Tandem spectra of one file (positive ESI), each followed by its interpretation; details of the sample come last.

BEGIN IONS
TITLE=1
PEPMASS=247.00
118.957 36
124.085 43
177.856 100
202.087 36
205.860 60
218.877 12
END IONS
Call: Reads as inorganic or metal-containing ion. Confidence 0.80. RT 18.1 min.

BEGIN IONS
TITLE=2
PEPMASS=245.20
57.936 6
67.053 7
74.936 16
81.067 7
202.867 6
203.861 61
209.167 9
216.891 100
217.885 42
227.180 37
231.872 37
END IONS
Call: Reads as inorganic or metal-containing ion. Confidence 0.80. RT 18.1 min.

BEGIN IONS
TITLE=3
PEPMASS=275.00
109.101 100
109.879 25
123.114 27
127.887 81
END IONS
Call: Reads as inorganic or metal-containing ion. A better scan would help confirm this. Confidence 0.78. RT 18.1 min.

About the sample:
Acquired on: ABI Sciex 5600 TripleTOF
This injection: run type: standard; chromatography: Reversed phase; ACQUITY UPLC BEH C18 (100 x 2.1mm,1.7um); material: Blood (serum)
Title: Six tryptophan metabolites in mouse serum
